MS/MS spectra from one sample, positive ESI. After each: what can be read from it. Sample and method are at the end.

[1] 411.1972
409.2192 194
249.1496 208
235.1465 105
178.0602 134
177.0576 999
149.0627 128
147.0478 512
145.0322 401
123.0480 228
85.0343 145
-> Ion formula probably C23H27N2O5+. This scan alone may not settle the call. RT = 4.3 min

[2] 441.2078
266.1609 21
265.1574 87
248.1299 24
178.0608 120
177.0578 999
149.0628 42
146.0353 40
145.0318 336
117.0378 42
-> [M+H]+ of C24H28N2O6; best candidate, uncertain: Diferuloyl putrescine, COc1cc(C=CC(=O)NCCCCNC(=O)C=Cc2ccc(O)c(OC)c2)ccc1O. This scan alone may not settle the call. RT = 4.3 min.
Chance of each structure for C24H28N2O6 [M+H]+: Diferuloyl putrescine, COc1cc(C=CC(=O)NCCCCNC(=O)C=Cc2ccc(O)c(OC)c2)ccc1O, p=0.60; something else, p=0.40
Assigned peaks: 265.1574 = C14H21N2O3+

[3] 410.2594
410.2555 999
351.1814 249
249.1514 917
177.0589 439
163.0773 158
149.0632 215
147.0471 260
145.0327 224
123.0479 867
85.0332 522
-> Ion formula probably C22H36NO6+. RT = 4.4 min

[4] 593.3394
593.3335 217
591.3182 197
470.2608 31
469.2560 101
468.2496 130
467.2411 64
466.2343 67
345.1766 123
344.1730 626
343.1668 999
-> C33H45N4O6+; most likely C33H44N4O6 as [M+H]+. No structure assigned. Class: Tetrapyrroles and derivatives. This scan alone may not settle the call. RT = 4.4 min.
Chance of each structure for C33H44N4O6 [M+H]+: CCC1=C(C)C(=O)NC1CC1=NC(=Cc2[nH]c(CC3NC(=O)C(CC)C3C)c(C)c2CCC(=O)O)C(CCC(=O)O)=C1C (in silico), p=0.10; CCC=C(C)C(Cc1[nH]c(C=C2N=C(CC3NC(=O)C(C)=C3CC)C(C)=C2CCC(=O)O)c(CCC(=O)O)c1C)NC=O, p=0.03; something else, p=0.87
Assigned peaks: 593.3335 = C33H45N4O6+ precursor; 468.2496 = C26H34N3O5+; 466.2343 = C26H32N3O5+; 343.1668 = C19H23N2O4+

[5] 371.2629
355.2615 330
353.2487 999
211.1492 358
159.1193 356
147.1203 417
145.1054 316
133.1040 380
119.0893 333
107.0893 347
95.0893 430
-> Composition C24H35O3+; not identified further. Much of the strong signal is not assigned to this ion. RT = 4.5 min

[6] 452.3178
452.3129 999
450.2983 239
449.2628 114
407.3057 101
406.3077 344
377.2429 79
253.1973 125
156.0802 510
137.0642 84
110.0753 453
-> Ion formula probably C24H42N3O5+. This scan alone may not settle the call. RT = 4.6 min

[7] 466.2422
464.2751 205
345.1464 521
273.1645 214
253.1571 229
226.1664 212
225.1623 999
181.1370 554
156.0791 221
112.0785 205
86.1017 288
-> C23H36N3O5S+; most likely C23H35N3O5S as [M+H]+. No structure assigned. RT = 4.6 min.
Assigned peaks: 345.1464 = C18H21N2O5+; 253.1571 = C13H21N2O3+; 225.1623 = C12H21N2O2+

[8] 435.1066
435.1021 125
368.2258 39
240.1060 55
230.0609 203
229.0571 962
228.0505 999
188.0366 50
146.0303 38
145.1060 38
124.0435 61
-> Formula candidates: C20H23N2O5S2+, score 0.30. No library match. RT = 4.7 min

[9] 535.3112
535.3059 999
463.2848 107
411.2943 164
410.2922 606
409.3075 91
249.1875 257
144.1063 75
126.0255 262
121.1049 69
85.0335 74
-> Ion formula probably C25H47N2O8S+. This scan alone may not settle the call. RT = 4.7 min.
Chance of each structure for C25H46N2O8S [M+H]+: C[N+](C)(C)CC(CC(=O)[O-])OC(=O)CCCCCCCC=CCCCCCC(=O)NCCS(=O)(=O)O (in silico), p=0.14; something else, p=0.86
Assigned peaks: 535.3059 = C25H47N2O8S+ precursor; 409.3075 = C23H41N2O4+

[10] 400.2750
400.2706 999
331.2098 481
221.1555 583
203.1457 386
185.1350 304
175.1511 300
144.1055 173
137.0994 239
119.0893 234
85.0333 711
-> Composition C21H38NO6+; not identified further. RT = 4.7 min

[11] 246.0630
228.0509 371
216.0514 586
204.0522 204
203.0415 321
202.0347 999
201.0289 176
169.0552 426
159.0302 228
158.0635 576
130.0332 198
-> Losses from the precursor: CH2O to 216.0514, C2H2O to 204.0522. No formula scored well. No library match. RT = 4.7 min

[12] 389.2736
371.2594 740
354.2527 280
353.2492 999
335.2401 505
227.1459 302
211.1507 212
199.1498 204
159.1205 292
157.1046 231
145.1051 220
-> Likely CC(CCC(=O)O)C1CCC2C3C(O)C(O)C4CC(O)CCC4(C)C3CC(O)C12C or a close isomer (C24H40O6, [M+H-2H2O]+). RT = 4.8 min.
Chance of each structure: 3beta,7alpha,12alpha-Trihydroxychol-5-en-24-oic Acid, CC(CCC(=O)O)C1CCC2C3C(O)C=C4CC(O)CCC4(C)C3CC(O)C12C as [M+H-H2O]+, p=0.11; CC(CCC(=O)O)C1CCC2C3C(O)C(O)C4CC(O)CCC4(C)C3CC(O)C12C as [M+H-2H2O]+, p=0.05; CC(CCC(=O)O)C1CCC2C3C(=O)C(O)C4CC(O)CCC4(C)C3CCC12C as [M+H-H2O]+, p=0.04; something else, p=0.80
Assigned peaks: 371.2594 = C24H35O3+; 353.2492 = C24H33O2+; 335.2401 = C24H31O+; 227.1459 = C16H19O+; 211.1507 = C16H19+; 199.1498 = C15H19+

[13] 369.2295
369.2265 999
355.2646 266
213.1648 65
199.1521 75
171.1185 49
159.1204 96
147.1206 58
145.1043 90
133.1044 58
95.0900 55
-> Ion formula probably C18H34NaO6+. Another ion of the same compound would help confirm this. RT = 4.8 min

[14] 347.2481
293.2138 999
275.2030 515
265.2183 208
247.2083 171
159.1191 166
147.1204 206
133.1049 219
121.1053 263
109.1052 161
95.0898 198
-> C18H35O6+; most likely C18H34O6 as [M+H]+. No structure assigned. This scan alone may not settle the call. RT = 4.8 min.
Chance of each structure for C18H34O6 [M+H]+: Phloionic acid, O=C(O)CCCCCCCC(O)C(O)CCCCCCCC(=O)O, p=0.27; 13-(2,3-dihydroxycyclopentyl)-6,7-dihydroxytridecanoic acid, O=C(O)CCCCC(O)C(O)CCCCCCC1CCC(O)C1O, p=0.04; something else, p=0.69
Assigned peaks: 293.2138 = C18H29O3+; 275.2030 = C18H27O2+; 265.2183 = C17H29O2+; 247.2083 = C17H27O+; 159.1191 = C12H15+

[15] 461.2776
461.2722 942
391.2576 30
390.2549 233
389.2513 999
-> Ion formula probably C21H42NaO9+. This scan alone may not settle the call. RT = 4.9 min.
Chance of each structure for C21H42O9 [M+Na]+: CC(O)COC(C)COC(C)COC(C)COC(C)COC(C)COCCC(=O)O, p=0.15; CC(O)COC(C)COC(C)COC(C)COC(C)COC(C)COC(C)C(=O)O (in silico), p=0.07; something else, p=0.78

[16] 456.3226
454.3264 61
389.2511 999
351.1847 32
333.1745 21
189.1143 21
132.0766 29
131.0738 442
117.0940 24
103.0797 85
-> Ion formula probably C21H46NO9+. This scan alone may not settle the call. RT = 4.9 min

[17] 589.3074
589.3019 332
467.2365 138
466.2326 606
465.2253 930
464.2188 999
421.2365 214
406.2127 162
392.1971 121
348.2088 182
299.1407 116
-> C33H41N4O6+; most likely C33H40N4O6 as [M+H]+. No structure assigned. Class: Tetrapyrroles and derivatives. RT = 4.9 min.
Chance of each structure for C33H40N4O6 [M+H]+: CC=C1C(=CC2=NC(=Cc3[nH]c(CC4NC(=O)C(CC)=C4C)c(C)c3CCC(=O)O)C(CCC(=O)O)=C2C)NC(=O)C1C (in silico), p=0.13; something else, p=0.87
Assigned peaks: 589.3019 = C33H41N4O6+ precursor; 466.2326 = C26H32N3O5+; 464.2188 = C26H30N3O5+; 406.2127 = C24H28N3O3+; 392.1971 = C23H26N3O3+; 348.2088 = C22H26N3O+; 299.1407 = C17H19N2O3+

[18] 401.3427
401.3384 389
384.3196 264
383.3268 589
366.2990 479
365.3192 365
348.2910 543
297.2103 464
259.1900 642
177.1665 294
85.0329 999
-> Ion formula probably C22H45N2O4+. This scan alone may not settle the call. RT = 4.9 min

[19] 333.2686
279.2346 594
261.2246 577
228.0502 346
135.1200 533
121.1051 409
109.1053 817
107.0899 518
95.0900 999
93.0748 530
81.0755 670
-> C18H37O5+; most likely C18H36O5 as [M+H]+. No structure assigned. Much of the strong signal is not assigned to this ion. RT = 4.9 min

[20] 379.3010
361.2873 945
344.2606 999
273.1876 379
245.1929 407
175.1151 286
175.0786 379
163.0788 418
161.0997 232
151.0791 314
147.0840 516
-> Ion formula probably C27H39O+. This spectrum alone may not be enough to confirm it. Much of the strong signal is not assigned to this ion. RT = 5.1 min

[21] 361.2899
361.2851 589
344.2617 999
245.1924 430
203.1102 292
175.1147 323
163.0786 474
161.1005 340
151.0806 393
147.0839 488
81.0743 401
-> Losses from the precursor: NH3 to 344.2617. No formula scored well. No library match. RT = 5.1 min

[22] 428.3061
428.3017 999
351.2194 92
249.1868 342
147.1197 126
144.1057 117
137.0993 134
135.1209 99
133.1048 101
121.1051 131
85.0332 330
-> Ion formula probably C23H42NO6+. This scan alone may not settle the call. RT = 5.2 min

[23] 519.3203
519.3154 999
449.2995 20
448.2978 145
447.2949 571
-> C24H48NaO10+; most likely C24H48O10 as [M+Na]+. No structure assigned. RT = 5.2 min.
Chance of each structure for C24H48O10 [M+Na]+: CC(O)COC(C)COC(C)COC(C)COC(C)COC(C)COC(C)COCCC(=O)O, p=0.22; CC(O)COC(C)COC(C)COC(C)COC(C)COC(C)COC(C)COC(C)C(=O)O (in silico), p=0.04; CCCCCCCOCCOCCOCCOCCOCCOCCOCCOCCC(=O)O, p=0.03; CC(CO)OCC(C)OCC(C)OCC(C)OCC(C)OCC(C)OCC(C)OCCC(=O)O (in silico), p=0.03; something else, p=0.68

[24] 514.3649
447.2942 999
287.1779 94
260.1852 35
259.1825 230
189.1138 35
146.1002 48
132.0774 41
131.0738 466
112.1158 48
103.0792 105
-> Ion formula probably C24H52NO10+. This scan alone may not settle the call. RT = 5.2 min.
Assigned peaks: 447.2942 = C23H43O8+

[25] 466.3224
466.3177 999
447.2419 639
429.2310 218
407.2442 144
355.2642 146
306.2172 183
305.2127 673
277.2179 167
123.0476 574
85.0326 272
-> Composition C26H44NO6+; not identified further. RT = 5.3 min

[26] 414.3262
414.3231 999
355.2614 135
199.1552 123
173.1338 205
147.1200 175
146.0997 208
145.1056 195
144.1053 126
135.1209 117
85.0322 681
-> No formula scored well. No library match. RT = 5.3 min

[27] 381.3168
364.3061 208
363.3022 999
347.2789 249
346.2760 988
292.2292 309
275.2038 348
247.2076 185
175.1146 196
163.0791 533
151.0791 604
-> Ion formula probably C22H41N2O3+. This scan alone may not settle the call. RT = 5.3 min

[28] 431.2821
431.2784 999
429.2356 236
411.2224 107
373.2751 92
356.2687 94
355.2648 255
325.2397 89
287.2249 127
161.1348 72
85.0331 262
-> Ion formula probably C24H40NaO5+. This scan alone may not settle the call. RT = 5.4 min

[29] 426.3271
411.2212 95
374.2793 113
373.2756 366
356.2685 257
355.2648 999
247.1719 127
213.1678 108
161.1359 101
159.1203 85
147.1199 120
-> [M+NH4]+ of C24H40O5; a weak lead is cholic acid, CC(CCC(=O)O)C1CCC2C3C(O)CC4CC(O)CCC4(C)C3CC(O)C12C or something close to it. This scan alone may not settle the call. RT = 5.4 min.
Chance of each structure for C24H40O5 [M+NH4]+: cholic acid, CC(CCC(=O)O)C1CCC2C3C(O)CC4CC(O)CCC4(C)C3CC(O)C12C, p=0.08; 1,3,12-Trihydroxycholan-24-oic acid, CC(CCC(=O)O)C1CCC2C3CCC4CC(O)CC(O)C4(C)C3CC(O)C12C, p=0.04; CC(CCC(=O)O)C1CC(O)C2C3CCC4CC(O)CCC4(C)C3C(O)CC12C, p=0.03; something else, p=0.85
Assigned peaks: 373.2756 = C24H37O3+; 355.2648 = C24H35O2+

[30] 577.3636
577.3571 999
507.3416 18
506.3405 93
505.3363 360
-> C27H54NaO11+; most likely C27H54O11 as [M+Na]+. No structure assigned. Another ion of the same compound would help confirm this. RT = 5.5 min

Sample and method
Species: Mus musculus
Acquired on: impact
Sample: latitude and longitude as deposited: 32.84 N, 117.26 W; method: LC-MS C18 positive ESI, maXis Impact; treatment: uninfected control; time: day 3 post-infection; extract: 50% methanol; health: healthy; material: feces; infection phase: post
